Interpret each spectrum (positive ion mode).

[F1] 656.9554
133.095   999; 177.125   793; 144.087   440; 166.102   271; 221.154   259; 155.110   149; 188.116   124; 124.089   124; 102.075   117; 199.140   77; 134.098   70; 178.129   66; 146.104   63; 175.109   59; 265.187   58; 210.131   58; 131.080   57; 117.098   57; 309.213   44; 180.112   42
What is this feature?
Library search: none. Formula: undetermined. By mass alone: 133.095 C5H13N2O2+, 131.080 C5H11N2O2+. It comes off at 321 s.

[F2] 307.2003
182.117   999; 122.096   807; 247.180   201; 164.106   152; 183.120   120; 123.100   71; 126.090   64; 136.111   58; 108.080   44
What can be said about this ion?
Tentative composition C17H27N2O3+. It comes off at 343 s.
Annotated peaks: 247.180 = C15H23N2O+ loss of C2H4O2; 182.117 = C10H16NO2+ loss of C7H11NO; 164.106 = C10H14NO+ loss of C7H13NO2; 136.111 = C9H14N+ loss of C8H13NO3; 126.090 = C7H12NO+ loss of C10H15NO2; 122.096 = C8H12N+ loss of C9H15NO3; 108.080 = C7H10N+ loss of C10H17NO3

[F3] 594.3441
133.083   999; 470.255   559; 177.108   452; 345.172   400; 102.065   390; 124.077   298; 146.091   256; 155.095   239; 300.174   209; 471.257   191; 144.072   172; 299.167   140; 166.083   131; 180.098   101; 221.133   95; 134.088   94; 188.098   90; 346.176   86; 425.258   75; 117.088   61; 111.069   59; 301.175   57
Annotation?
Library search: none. Formula: undetermined. By mass alone: 146.091 C5H12N3O2+, 124.077 C7H10NO+. It comes off at 346 s.

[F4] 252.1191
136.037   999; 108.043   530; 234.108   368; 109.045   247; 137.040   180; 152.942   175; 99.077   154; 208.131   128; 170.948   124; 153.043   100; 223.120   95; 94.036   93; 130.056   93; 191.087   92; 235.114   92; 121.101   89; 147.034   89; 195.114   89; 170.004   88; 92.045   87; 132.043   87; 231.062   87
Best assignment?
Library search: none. Formula: undetermined. Mass differences fit H2O to 234.108, CO2 to 208.131. It comes off at 360 s.

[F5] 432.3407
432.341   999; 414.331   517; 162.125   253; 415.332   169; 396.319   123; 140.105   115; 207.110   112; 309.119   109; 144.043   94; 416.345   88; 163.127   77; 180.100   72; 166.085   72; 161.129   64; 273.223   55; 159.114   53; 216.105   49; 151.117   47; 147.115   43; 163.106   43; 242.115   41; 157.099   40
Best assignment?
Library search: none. Formula: undetermined. Mass differences fit H2O to 414.331, 2 H2O to 396.319. By mass alone: 163.106 C6H15N2O3+. It comes off at 362 s.

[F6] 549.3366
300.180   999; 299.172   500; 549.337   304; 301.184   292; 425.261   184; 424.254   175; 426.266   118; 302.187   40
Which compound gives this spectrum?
C32H45N4O4+; most likely C32H44N4O4 as [M+H]+. No structure assigned. Class: Tetrapyrroles and derivatives. This scan alone may not settle the call. It comes off at 362 s.
Annotated peaks: 426.266 = C26H36NO4+ loss of C6H9N3; 425.261 = C29H33N2O+ loss of C3H12N2O3; 299.172 = C13H23N4O4+

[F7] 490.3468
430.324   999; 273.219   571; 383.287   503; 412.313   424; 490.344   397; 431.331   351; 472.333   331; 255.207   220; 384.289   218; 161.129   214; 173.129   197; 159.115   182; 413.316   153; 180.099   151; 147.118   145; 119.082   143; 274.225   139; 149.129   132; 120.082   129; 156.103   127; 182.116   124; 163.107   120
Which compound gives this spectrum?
Tentative composition C29H48NO5+. This scan alone may not settle the call. Much of the strong signal is not assigned to this ion. It comes off at 372 s.

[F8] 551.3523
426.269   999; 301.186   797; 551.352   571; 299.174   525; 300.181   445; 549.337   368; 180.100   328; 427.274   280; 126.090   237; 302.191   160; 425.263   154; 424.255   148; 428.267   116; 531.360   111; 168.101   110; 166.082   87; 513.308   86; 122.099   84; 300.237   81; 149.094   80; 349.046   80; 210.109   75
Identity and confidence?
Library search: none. Formula candidates: C30H51N2O5S+ (87% of fragment height). It comes off at 373 s.

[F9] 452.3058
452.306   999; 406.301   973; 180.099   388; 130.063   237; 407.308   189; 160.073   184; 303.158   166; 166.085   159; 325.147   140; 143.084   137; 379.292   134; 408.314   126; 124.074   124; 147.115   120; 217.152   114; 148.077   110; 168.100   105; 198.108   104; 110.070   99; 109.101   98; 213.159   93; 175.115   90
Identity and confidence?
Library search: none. Formula: undetermined. Mass differences fit CO2 to 408.314, CH2O2 to 406.301. It comes off at 382 s.

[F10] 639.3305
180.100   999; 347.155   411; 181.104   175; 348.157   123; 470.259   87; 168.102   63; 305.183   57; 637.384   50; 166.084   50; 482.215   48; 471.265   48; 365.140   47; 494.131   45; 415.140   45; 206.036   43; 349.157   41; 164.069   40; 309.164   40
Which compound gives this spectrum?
Tentative composition C34H47N4O8+. This scan alone may not settle the call. It comes off at 384 s.
Annotated peaks: 482.215 = C27H32NO7+ loss of C7H15N3O; 470.259 = C27H36NO6+ loss of C7H11N3O2; 415.140 = C22H23O8+; 365.140 = C22H21O5+; 168.102 = C9H14NO2+

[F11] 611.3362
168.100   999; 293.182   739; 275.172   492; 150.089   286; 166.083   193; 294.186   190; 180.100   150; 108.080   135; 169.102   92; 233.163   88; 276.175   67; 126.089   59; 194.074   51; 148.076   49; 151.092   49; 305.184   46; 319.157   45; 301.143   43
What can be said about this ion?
Tentative composition C33H47N4O7+. This scan alone may not settle the call. It comes off at 389 s.
Annotated peaks: 293.182 = C11H25N4O5+; 275.172 = C11H23N4O4+; 168.100 = C4H14N3O4+; 166.083 = C4H12N3O4+; 150.089 = C4H12N3O3+; 148.076 = C9H10NO+; 108.080 = C7H10N+

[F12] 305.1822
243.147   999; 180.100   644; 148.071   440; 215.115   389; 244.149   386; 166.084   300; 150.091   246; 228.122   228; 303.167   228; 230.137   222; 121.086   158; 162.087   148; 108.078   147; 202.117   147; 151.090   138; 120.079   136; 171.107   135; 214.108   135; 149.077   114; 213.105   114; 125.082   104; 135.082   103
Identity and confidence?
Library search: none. Formula: undetermined. It comes off at 390 s.

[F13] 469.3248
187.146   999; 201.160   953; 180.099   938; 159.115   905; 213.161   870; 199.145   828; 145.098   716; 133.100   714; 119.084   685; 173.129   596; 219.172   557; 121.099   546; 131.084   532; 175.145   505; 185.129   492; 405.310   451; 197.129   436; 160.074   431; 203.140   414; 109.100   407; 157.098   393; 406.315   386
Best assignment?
The ion is C30H45O4+. This scan alone may not settle the call. Much of the strong signal is not assigned to this ion. It comes off at 393 s.

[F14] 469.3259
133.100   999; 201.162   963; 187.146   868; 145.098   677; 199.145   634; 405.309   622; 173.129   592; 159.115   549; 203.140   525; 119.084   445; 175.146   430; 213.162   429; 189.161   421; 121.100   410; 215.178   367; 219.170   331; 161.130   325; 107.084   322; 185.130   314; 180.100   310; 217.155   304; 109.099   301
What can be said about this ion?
The ion is C30H45O4+. It comes off at 395 s.

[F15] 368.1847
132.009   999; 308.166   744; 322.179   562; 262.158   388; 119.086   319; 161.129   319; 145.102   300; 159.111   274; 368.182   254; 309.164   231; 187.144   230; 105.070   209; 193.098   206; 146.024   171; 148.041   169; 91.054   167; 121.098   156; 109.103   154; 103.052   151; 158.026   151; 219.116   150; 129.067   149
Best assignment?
Tentative composition C22H26NO4+. It comes off at 395 s.
Annotated peaks: 368.182 = C22H26NO4+ (precursor); 322.179 = C21H24NO2+ loss of CH2O2; 308.166 = C20H22NO2+ loss of C2H4O2; 262.158 = C19H20N+ loss of C3H6O4; 219.116 = C17H15+ loss of C5H11NO4; 148.041 = C8H6NO2+; 145.102 = C11H13+; 119.086 = C9H11+; 109.103 = C8H13+; 105.070 = C8H9+; 91.054 = C7H7+

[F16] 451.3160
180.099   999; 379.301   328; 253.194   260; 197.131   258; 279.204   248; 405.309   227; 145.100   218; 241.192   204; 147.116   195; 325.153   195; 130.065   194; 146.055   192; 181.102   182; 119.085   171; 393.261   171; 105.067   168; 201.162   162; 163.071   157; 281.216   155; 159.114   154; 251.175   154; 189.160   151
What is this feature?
Tentative composition C30H43O3+. Another ion of the same compound would help confirm this. Much of the strong signal is not assigned to this ion. It comes off at 395 s.

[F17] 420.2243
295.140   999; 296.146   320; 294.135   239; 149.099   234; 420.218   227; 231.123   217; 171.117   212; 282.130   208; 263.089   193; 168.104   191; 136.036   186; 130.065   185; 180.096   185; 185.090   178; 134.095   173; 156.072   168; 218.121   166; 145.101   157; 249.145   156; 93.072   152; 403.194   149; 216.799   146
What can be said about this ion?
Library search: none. Formula: undetermined. By mass alone: 93.072 C7H9+. It comes off at 402 s.

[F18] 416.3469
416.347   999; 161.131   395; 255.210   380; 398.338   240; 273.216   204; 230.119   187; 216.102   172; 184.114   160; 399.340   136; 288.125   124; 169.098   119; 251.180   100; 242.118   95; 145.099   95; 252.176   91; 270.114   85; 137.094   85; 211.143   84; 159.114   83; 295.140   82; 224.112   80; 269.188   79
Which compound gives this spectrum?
The ion is C27H46NO2+. This scan alone may not settle the call. It comes off at 408 s.

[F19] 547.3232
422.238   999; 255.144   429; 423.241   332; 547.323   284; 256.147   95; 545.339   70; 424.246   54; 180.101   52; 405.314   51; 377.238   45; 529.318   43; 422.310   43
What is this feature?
C32H43N4O4+; most likely C32H42N4O4 as [M+H]+. No structure assigned. Class: Tetrapyrroles and derivatives. It comes off at 413 s.
Annotated peaks: 547.323 = C32H43N4O4+ (precursor); 529.318 = C32H41N4O3+ loss of H2O; 422.310 = C28H40NO2+ loss of C4H3N3O2; 377.238 = C23H29N4O+ loss of C9H14O3; 255.144 = C11H19N4O3+

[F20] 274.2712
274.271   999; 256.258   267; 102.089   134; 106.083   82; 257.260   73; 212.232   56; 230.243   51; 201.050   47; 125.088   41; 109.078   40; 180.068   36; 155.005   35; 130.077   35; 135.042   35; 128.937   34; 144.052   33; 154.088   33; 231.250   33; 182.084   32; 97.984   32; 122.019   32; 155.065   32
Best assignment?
Tentative composition C16H36NO2+. This scan alone may not settle the call. It comes off at 420 s.

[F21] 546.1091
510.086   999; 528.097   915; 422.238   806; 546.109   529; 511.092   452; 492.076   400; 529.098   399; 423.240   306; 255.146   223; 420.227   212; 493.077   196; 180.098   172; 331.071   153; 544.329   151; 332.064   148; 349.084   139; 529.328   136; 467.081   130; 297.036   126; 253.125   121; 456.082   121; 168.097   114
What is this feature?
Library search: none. Formula: undetermined. Mass differences fit H2O to 528.097, 2 H2O to 510.086, 3 H2O to 492.076. It comes off at 421 s.

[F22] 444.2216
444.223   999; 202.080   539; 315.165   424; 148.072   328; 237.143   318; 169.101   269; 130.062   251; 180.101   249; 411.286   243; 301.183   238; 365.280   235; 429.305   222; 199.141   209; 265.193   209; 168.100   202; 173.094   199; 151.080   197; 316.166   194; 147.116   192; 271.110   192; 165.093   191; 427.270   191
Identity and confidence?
Tentative composition C25H31N3NaO3+. Another ion of the same compound would help confirm this. It comes off at 424 s.
Annotated peaks: 444.223 = C25H31N3NaO3+ (precursor); 315.165 = C16H24N2NaO3+ loss of C9H7N; 199.141 = C8H20N2NaO2+; 169.101 = C13H13+; 165.093 = C10H13O2+

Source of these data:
Sample origin: Homo sapiens
Mass spectrometer: maXis
Study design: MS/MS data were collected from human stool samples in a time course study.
Method: maXis instrument, MS/MS
Material: stool
Title: Human Stool Study from Human Stool
